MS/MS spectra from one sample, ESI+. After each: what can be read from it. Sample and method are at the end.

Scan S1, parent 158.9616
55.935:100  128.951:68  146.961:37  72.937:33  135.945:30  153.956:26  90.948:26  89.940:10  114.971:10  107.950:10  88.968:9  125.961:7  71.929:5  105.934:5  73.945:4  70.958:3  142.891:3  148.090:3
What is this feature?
Reads as inorganic or metal-containing ion. It comes off at 224 s.

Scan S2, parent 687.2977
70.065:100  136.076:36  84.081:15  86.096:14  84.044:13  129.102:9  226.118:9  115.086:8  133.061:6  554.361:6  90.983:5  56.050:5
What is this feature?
Likely formula C32H42N6O11 ([M+H]+, ion C32H43N6O11+). A better scan would help confirm this. It comes off at 215 s.
Candidates for C32H42N6O11 [M+H]+, with the chance of each: CC(C)CC(NC(=O)C(N)Cc1ccc(O)cc1)C(=O)NC(Cc1ccc(O)cc1)C(=O)NC(CC(=O)O)C(=O)NC(CC(N)=O)C(=O)O 0.30; CCC(C)C(NC(=O)C(N)Cc1ccc(O)cc1)C(=O)NC(Cc1ccc(O)cc1)C(=O)NC(CC(=O)O)C(=O)NC(CC(N)=O)C(=O)O (in silico) 0.03; none of these 0.67
Annotated peaks: 226.118 = C10H16N3O3+; 136.076 = C8H10NO+; 133.061 = C4H9N2O3+; 129.102 = C6H13N2O+; 115.086 = C5H11N2O+; 86.096 = C5H12N+; 84.081 = C5H10N+; 84.044 = C4H6NO+; 70.065 = C4H8N+; 56.050 = C3H6N+

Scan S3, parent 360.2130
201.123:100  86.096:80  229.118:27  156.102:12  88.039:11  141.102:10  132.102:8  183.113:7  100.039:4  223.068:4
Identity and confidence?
[M+H]+ of C16H29N3O6; a weak lead is Asp-Leu-Ile, CCC(C)C(NC(=O)C(CC(C)C)NC(=O)C(N)CC(=O)O)C(=O)O or something close to it. Class: Polypeptides. It comes off at 249 s.
Candidates for C16H29N3O6 [M+H]+, with the chance of each: Asp-Ile-Ile, CCC(C)C(NC(=O)C(NC(=O)C(N)CC(=O)O)C(C)CC)C(=O)O 0.11; Asp-Leu-Ile, CCC(C)C(NC(=O)C(CC(C)C)NC(=O)C(N)CC(=O)O)C(=O)O 0.08; Asp-Leu-Leu, CC(C)CC(NC(=O)C(CC(C)C)NC(=O)C(N)CC(=O)O)C(=O)O 0.07; Asp-Ile-Leu, CCC(C)C(NC(=O)C(N)CC(=O)O)C(=O)NC(CC(C)C)C(=O)O 0.07; none of these 0.67
Annotated peaks: 229.118 = C10H17N2O4+; 201.123 = C9H17N2O3+; 183.113 = C9H15N2O2+; 156.102 = C8H14NO2+; 141.102 = C7H13N2O+; 132.102 = C6H14NO2+; 100.039 = C4H6NO2+; 88.039 = C3H6NO2+; 86.096 = C5H12N+

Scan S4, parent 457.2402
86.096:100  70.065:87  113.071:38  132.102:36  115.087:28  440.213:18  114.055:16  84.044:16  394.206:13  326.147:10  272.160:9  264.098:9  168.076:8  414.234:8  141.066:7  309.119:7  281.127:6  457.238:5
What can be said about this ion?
Tentative composition C19H33N6O7+. It comes off at 218 s.
Annotated peaks: 457.238 = precursor; 440.213 = C19H30N5O7+ (NH3 lost); 414.234 = C18H32N5O6+ (HNCO lost); 309.119 = C13H17N4O5+; 272.160 = C12H22N3O4+; 264.098 = C12H14N3O4+; 168.076 = C7H10N3O2+; 141.066 = C6H9N2O2+; 132.102 = C6H14NO2+; 115.087 = C5H11N2O+; 114.055 = C5H8NO2+; 113.071 = C5H9N2O+; 86.096 = C5H12N+; 84.044 = C4H6NO+; 70.065 = C4H8N+

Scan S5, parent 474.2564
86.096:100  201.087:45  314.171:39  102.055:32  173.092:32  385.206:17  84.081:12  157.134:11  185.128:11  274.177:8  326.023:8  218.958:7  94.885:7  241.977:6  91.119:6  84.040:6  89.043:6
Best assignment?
Tentative composition C20H36N5O8+. It comes off at 205 s.
Candidates for C20H35N5O8 [M+H]+, with the chance of each: CC(C)CC(N)C(=O)NC(C)C(=O)NC(CCC(=O)O)C(=O)NC(C)C(=O)NC(C)C(=O)O (in silico) 0.11; none of these 0.89
Annotated peaks: 314.171 = C14H24N3O5+; 274.177 = C12H24N3O4+; 201.087 = C8H13N2O4+; 185.128 = C9H17N2O2+; 173.092 = C7H13N2O3+; 157.134 = C8H17N2O+; 102.055 = C4H8NO2+; 86.096 = C5H12N+; 84.081 = C5H10N+

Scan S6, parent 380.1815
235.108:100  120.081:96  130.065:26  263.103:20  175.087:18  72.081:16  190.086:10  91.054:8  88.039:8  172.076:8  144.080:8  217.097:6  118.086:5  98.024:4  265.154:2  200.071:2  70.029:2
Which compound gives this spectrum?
[M+H]+ of C18H25N3O6; a weak lead is Asp-Phe-Val, CC(C)C(NC(=O)C(Cc1ccccc1)NC(=O)C(N)CC(=O)O)C(=O)O or something close to it. Class: Polypeptides. It comes off at 229 s.
Candidates for C18H25N3O6 [M+H]+, with the chance of each: Asp-Phe-Val, CC(C)C(NC(=O)C(Cc1ccccc1)NC(=O)C(N)CC(=O)O)C(=O)O 0.66; none of these 0.34
Annotated peaks: 263.103 = C13H15N2O4+; 235.108 = C12H15N2O3+; 217.097 = C12H13N2O2+; 190.086 = C11H12NO2+; 175.087 = C10H11N2O+; 172.076 = C11H10NO+; 144.080 = C10H10N+; 130.065 = C9H8N+; 120.081 = C8H10N+; 118.086 = C5H12NO2+; 91.054 = C7H7+; 88.039 = C3H6NO2+; 72.081 = C4H10N+

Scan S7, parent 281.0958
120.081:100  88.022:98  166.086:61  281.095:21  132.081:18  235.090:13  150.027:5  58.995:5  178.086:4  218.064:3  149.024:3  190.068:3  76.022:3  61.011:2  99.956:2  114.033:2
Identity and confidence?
[M+H]+ of C13H16N2O3S; probably 3-phenyl-2-(1,3-thiazolidine-4-carbonylamino)propanoic acid, O=C(O)C(Cc1ccccc1)NC(=O)C1CSCN1 or a near isomer. Class: Carboxylic acids and derivatives. It comes off at 243 s.
Candidates for C13H16N2O3S [M+H]+, with the chance of each: 3-phenyl-2-(1,3-thiazolidine-4-carbonylamino)propanoic acid, O=C(O)C(Cc1ccccc1)NC(=O)C1CSCN1 0.70; none of these 0.30
Annotated peaks: 281.095 = precursor; 235.090 = C12H15N2OS+ (CH2O2 lost); 166.086 = C9H12NO2+; 132.081 = C9H10N+; 120.081 = C8H10N+; 88.022 = C3H6NS+; 58.995 = C2H3S+

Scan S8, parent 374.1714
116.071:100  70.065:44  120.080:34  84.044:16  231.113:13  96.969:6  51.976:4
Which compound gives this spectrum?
[M+H]+ of C19H23N3O5; a weak lead is O=C1CCC(C(=O)NC(Cc2ccccc2)C(=O)N2CCCC2C(=O)O)N1 or something close to it. It comes off at 259 s.
Candidates, with the chance of each: O=C1CCC(C(=O)NC(Cc2ccccc2)C(=O)N2CCCC2C(=O)O)N1 as [M+H]+ 0.62; Glu-Phe-Pro, NC(CCC(=O)O)C(=O)NC(Cc1ccccc1)C(=O)N1CCCC1C(=O)O as [M+H-H2O]+ 0.08; none of these 0.30
Annotated peaks: 231.113 = C13H15N2O2+; 120.080 = C8H10N+; 116.071 = C5H10NO2+; 84.044 = C4H6NO+; 70.065 = C4H8N+

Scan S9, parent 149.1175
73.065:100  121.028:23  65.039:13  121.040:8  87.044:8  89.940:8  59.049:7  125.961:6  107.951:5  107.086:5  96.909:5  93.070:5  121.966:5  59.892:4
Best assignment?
Likely formula C7H16O3 ([M+H]+, ion C7H17O3+). Class: Organooxygen compounds. It comes off at 228 s.
Annotated peaks: 87.044 = C4H7O2+ (C3H10O lost); 73.065 = C4H9O+ (C3H8O2 lost); 65.039 = C5H5+ (C2H12O3 lost); 59.049 = C3H7O+ (C4H10O2 lost)

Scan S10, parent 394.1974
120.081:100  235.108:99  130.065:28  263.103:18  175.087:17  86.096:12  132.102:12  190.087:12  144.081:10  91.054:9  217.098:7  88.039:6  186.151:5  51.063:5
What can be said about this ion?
Likely formula C19H27N3O6 ([M+H]+, ion C19H28N3O6+). Class: Polypeptides. It comes off at 254 s.
Candidates for C19H27N3O6 [M+H]+, with the chance of each: Asp-Phe-Leu, CC(C)CC(NC(=O)C(Cc1ccccc1)NC(=O)C(N)CC(=O)O)C(=O)O 0.30; Asp-Phe-Ile, CCC(C)C(NC(=O)C(Cc1ccccc1)NC(=O)C(N)CC(=O)O)C(=O)O 0.18; none of these 0.52
Annotated peaks: 263.103 = C13H15N2O4+; 235.108 = C12H15N2O3+; 217.098 = C12H13N2O2+; 190.087 = C11H12NO2+; 175.087 = C10H11N2O+; 144.081 = C10H10N+; 132.102 = C6H14NO2+; 130.065 = C9H8N+; 120.081 = C8H10N+; 91.054 = C7H7+; 88.039 = C3H6NO2+; 86.096 = C5H12N+

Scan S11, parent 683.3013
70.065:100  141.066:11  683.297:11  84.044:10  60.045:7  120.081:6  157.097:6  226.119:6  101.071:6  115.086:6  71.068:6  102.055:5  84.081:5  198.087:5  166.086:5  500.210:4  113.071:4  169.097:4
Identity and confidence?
Tentative composition C28H43N8O12+. It comes off at 203 s.
Annotated peaks: 683.297 = precursor; 500.210 = C19H30N7O9+; 226.119 = C10H16N3O3+; 198.087 = C8H12N3O3+; 169.097 = C8H13N2O2+; 166.086 = C9H12NO2+; 157.097 = C7H13N2O2+; 141.066 = C6H9N2O2+; 120.081 = C8H10N+; 115.086 = C5H11N2O+; 113.071 = C5H9N2O+; 102.055 = C4H8NO2+; 101.071 = C4H9N2O+; 84.081 = C5H10N+; 84.044 = C4H6NO+; 70.065 = C4H8N+; 60.045 = C2H6NO+

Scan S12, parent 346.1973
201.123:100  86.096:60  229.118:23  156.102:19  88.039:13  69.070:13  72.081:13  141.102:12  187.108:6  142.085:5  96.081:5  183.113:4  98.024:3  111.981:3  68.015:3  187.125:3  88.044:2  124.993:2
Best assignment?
[M+H]+ of C15H27N3O6; a weak lead is Asp-Leu-Val, CC(C)CC(NC(=O)C(N)CC(=O)O)C(=O)NC(C(=O)O)C(C)C or something close to it. It comes off at 218 s.
Candidates for C15H27N3O6 [M+H]+, with the chance of each: Asp-Leu-Val, CC(C)CC(NC(=O)C(N)CC(=O)O)C(=O)NC(C(=O)O)C(C)C 0.08; Asp-Ile-Val, CCC(C)C(NC(=O)C(N)CC(=O)O)C(=O)NC(C(=O)O)C(C)C 0.07; none of these 0.85
Annotated peaks: 229.118 = C10H17N2O4+; 201.123 = C9H17N2O3+; 187.108 = C8H15N2O3+; 183.113 = C9H15N2O2+; 156.102 = C8H14NO2+; 141.102 = C7H13N2O+; 96.081 = C6H10N+; 88.039 = C3H6NO2+; 86.096 = C5H12N+; 72.081 = C4H10N+; 69.070 = C5H9+

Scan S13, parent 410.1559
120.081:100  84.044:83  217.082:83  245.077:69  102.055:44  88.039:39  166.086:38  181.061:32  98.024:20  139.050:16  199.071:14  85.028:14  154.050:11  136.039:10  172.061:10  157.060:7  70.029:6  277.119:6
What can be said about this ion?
[M+H]+ of C18H23N3O8; a weak lead is Asp-Glu-Phe, NC(CC(=O)O)C(=O)NC(CCC(=O)O)C(=O)NC(Cc1ccccc1)C(=O)O or something close to it. It comes off at 202 s.
Candidates for C18H23N3O8 [M+H]+, with the chance of each: Asp-Glu-Phe, NC(CC(=O)O)C(=O)NC(CCC(=O)O)C(=O)NC(Cc1ccccc1)C(=O)O 0.62; none of these 0.38
Annotated peaks: 277.119 = C14H17N2O4+; 245.077 = C9H13N2O6+; 217.082 = C8H13N2O5+; 199.071 = C8H11N2O4+; 181.061 = C8H9N2O3+; 172.061 = C7H10NO4+; 166.086 = C9H12NO2+; 157.060 = C6H9N2O3+; 154.050 = C7H8NO3+; 139.050 = C6H7N2O2+; 136.039 = C7H6NO2+; 120.081 = C8H10N+; 102.055 = C4H8NO2+; 98.024 = C4H4NO2+; 88.039 = C3H6NO2+; 85.028 = C4H5O2+; 84.044 = C4H6NO+; 70.029 = C3H4NO+

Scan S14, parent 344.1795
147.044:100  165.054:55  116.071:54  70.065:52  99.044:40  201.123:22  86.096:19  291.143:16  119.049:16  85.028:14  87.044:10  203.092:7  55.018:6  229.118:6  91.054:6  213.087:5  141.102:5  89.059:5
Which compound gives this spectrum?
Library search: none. No formula scored well. By mass alone: 116.071 C5H10NO2+, 99.044 C5H7O2+, 91.054 C7H7+, 87.044 C4H7O2+, 86.096 C5H12N+, 85.028 C4H5O2+, 70.065 C4H8N+, 55.018 C3H3O+. Possible markers: 86.096 (leucine or isoleucine immonium), 70.065 (proline immonium). It comes off at 208 s.

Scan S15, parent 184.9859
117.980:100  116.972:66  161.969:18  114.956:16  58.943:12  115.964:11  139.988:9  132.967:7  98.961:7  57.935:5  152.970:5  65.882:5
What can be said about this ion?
Reads as inorganic or metal-containing ion. It comes off at 251 s.

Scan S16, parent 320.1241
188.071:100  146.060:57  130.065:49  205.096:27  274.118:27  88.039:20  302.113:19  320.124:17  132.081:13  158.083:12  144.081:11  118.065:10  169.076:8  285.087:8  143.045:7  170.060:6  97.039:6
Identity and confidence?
[M+H]+ of C15H17N3O5; a weak lead is aspartyltryptophan, NC(CC(=O)O)C(=O)NC(Cc1c[nH]c2ccccc12)C(=O)O or something close to it. Class: Carboxylic acids and derivatives. It comes off at 207 s.
Candidates for C15H17N3O5 [M+H]+, with the chance of each: aspartyltryptophan, NC(CC(=O)O)C(=O)NC(Cc1c[nH]c2ccccc12)C(=O)O 0.59; NC(CC(=O)NC(Cc1c[nH]c2ccccc12)C(=O)O)C(=O)O 0.04; none of these 0.37
Annotated peaks: 320.124 = precursor; 302.113 = C15H16N3O4+ (H2O lost); 285.087 = C15H13N2O4+ (H2O + NH3 lost); 274.118 = C14H16N3O3+ (CH2O2 lost); 205.096 = C11H13N2O2+; 188.071 = C11H10NO2+; 170.060 = C11H8NO+; 169.076 = C11H9N2+; 158.083 = C10H10N2+•; 146.060 = C9H8NO+; 144.081 = C10H10N+; 143.045 = C5H7N2O3+; 132.081 = C9H10N+; 130.065 = C9H8N+; 118.065 = C8H8N+; 97.039 = C4H5N2O+; 88.039 = C3H6NO2+

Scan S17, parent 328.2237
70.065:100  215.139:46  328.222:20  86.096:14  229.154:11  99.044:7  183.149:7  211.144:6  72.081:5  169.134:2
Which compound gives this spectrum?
[M+H]+ of C16H29N3O4; a weak lead is CCC(C)C(NC(=O)C1CCCN1C(=O)C(N)C(C)C)C(=O)O or something close to it. It comes off at 225 s.
Candidates for C16H29N3O4 [M+H]+, with the chance of each: Ile-Pro-Val, CCC(C)C(N)C(=O)N1CCCC1C(=O)NC(C(=O)O)C(C)C 0.28; Leu-Pro-Val, CC(C)CC(N)C(=O)N1CCCC1C(=O)NC(C(=O)O)C(C)C 0.10; CCC(C)C(NC(=O)C1CCCN1C(=O)C(N)C(C)C)C(=O)O 0.03; none of these 0.59
Annotated peaks: 328.222 = precursor; 229.154 = C11H21N2O3+ (C5H9NO lost); 215.139 = C10H19N2O3+; 211.144 = C11H19N2O2+; 183.149 = C10H19N2O+; 99.044 = C5H7O2+; 86.096 = C5H12N+; 72.081 = C4H10N+; 70.065 = C4H8N+

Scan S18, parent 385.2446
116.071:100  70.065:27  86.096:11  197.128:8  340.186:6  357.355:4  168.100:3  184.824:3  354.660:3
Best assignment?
Likely formula C18H32N4O5 ([M+H]+, ion C18H33N4O5+). It comes off at 249 s.
Annotated peaks: 340.186 = C16H26N3O5+ (C2H7N lost); 197.128 = C10H17N2O2+; 116.071 = C5H10NO2+; 86.096 = C5H12N+; 70.065 = C4H8N+

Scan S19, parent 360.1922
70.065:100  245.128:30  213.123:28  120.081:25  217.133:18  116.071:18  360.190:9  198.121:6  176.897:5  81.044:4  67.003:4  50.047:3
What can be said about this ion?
[M+H]+ of C19H25N3O4; probably Phe-Pro-Pro, NC(Cc1ccccc1)C(=O)N1CCCC1C(=O)N1CCCC1C(=O)O or a near isomer. Class: Polypeptides. It comes off at 228 s.
Candidates for C19H25N3O4 [M+H]+, with the chance of each: Phe-Pro-Pro, NC(Cc1ccccc1)C(=O)N1CCCC1C(=O)N1CCCC1C(=O)O 0.73; none of these 0.27
Annotated peaks: 360.190 = precursor; 245.128 = C14H17N2O2+; 217.133 = C13H17N2O+; 213.123 = C10H17N2O3+; 120.081 = C8H10N+; 116.071 = C5H10NO2+; 70.065 = C4H8N+

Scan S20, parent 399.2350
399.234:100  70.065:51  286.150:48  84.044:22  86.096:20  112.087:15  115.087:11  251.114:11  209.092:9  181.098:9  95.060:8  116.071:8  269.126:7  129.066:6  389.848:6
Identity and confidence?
[M+H]+ of C17H30N6O5; a weak lead is Pyroglutamylisoleucylarginine, CCC(C)C(NC(=O)C1CCC(=O)N1)C(=O)NC(CCCN=C(N)N)C(=O)O or something close to it. It comes off at 210 s.
Annotated peaks: 399.234 = precursor; 286.150 = C11H20N5O4+; 251.114 = C11H15N4O3+; 209.092 = C10H13N2O3+; 181.098 = C9H13N2O2+; 129.066 = C5H9N2O2+; 116.071 = C5H10NO2+; 115.087 = C5H11N2O+; 112.087 = C5H10N3+; 95.060 = C5H7N2+; 86.096 = C5H12N+; 84.044 = C4H6NO+; 70.065 = C4H8N+

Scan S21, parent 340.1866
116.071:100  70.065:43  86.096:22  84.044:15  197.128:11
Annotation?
[M+H]+ of C16H25N3O5; a weak lead is CCC(C)C(NC(=O)C1CCC(=O)N1)C(=O)N1CCCC1C(=O)O or something close to it. It comes off at 248 s.
Candidates for C16H25N3O5 [M+H]+, with the chance of each: CCC(C)C(NC(=O)C1CCC(=O)N1)C(=O)N1CCCC1C(=O)O 0.60; CC(C)CC(NC(=O)C1CCC(=O)N1)C(=O)N1CCCC1C(=O)O 0.11; none of these 0.29
Annotated peaks: 197.128 = C10H17N2O2+; 116.071 = C5H10NO2+; 86.096 = C5H12N+; 84.044 = C4H6NO+; 70.065 = C4H8N+

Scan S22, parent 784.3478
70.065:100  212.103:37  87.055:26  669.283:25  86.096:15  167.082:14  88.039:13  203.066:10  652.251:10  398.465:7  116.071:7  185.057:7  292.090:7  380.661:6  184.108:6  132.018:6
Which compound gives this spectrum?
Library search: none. No formula scored well. By mass alone: 167.082 C8H11N2O2+, 116.071 C5H10NO2+, 88.039 C3H6NO2+, 87.055 C3H7N2O+, 86.096 C5H12N+, 70.065 C4H8N+. Possible markers: 70.065 (proline immonium). It comes off at 222 s.

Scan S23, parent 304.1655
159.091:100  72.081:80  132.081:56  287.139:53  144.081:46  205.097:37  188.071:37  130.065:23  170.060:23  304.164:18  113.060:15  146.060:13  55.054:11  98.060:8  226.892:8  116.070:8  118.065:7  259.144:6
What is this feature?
[M+H]+ of C16H21N3O3; probably Val-trp, CC(C)C(N)C(=O)NC(Cc1c[nH]c2ccccc12)C(=O)O or a near isomer. Class: Carboxylic acids and derivatives. It comes off at 221 s.
Candidates for C16H21N3O3 [M+H]+, with the chance of each: Val-trp, CC(C)C(N)C(=O)NC(Cc1c[nH]c2ccccc12)C(=O)O 0.73; tryptophylvaline, CC(C)C(NC(=O)C(N)Cc1c[nH]c2ccccc12)C(=O)O 0.04; 2-(2-aminopentanoylamino)-3-(1H-indol-3-yl)propanoic acid, CCCC(N)C(=O)NC(Cc1c[nH]c2ccccc12)C(=O)O 0.03; none of these 0.20
Annotated peaks: 304.164 = precursor; 287.139 = C16H19N2O3+ (NH3 lost); 259.144 = C15H19N2O2+ (CH3NO lost); 205.097 = C11H13N2O2+ (C5H9NO lost); 188.071 = C11H10NO2+; 170.060 = C11H8NO+; 159.091 = C10H11N2+; 146.060 = C9H8NO+; 144.081 = C10H10N+; 132.081 = C9H10N+; 130.065 = C9H8N+; 118.065 = C8H8N+; 116.070 = C5H10NO2+; 113.060 = C6H9O2+; 98.060 = C5H8NO+; 72.081 = C4H10N+; 55.054 = C4H7+

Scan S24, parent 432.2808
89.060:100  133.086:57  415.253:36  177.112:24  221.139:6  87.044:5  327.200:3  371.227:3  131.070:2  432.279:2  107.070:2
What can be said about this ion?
[M+NH4]+ of C18H38O10, probably Nonaethylene glycol, OCCOCCOCCOCCOCCOCCOCCOCCOCCO. Class: Organooxygen compounds. It comes off at 235 s.
Candidates for C18H38O10 [M+NH4]+, with the chance of each: Nonaethylene glycol, OCCOCCOCCOCCOCCOCCOCCOCCOCCO 0.88; none of these 0.12
Annotated peaks: 432.279 = precursor; 415.253 = C18H39O10+ (NH3 lost); 221.139 = C10H21O5+ from *CCOCCOCCOCCOCCO; 177.112 = C8H17O4+ from *CCOCCOCCOCCO; 133.086 = C6H13O3+ from *CCOCCOCCO; 89.060 = C4H9O2+ from *CCOCCO; 87.044 = C4H7O2+

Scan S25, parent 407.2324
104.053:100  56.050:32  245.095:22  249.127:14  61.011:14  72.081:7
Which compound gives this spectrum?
Tentative composition C17H35N4O5S+. It comes off at 244 s.
Annotated peaks: 249.127 = C10H21N2O3S+; 245.095 = C10H17N2O3S+; 104.053 = C4H10NS+; 72.081 = C4H10N+; 61.011 = C2H5S+; 56.050 = C3H6N+

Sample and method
Organism or sample type: Homo sapiens
Instrument: Q Exactive
Run details: treatment: after Trikafta; clinical group: cystic fibrosis
Dataset: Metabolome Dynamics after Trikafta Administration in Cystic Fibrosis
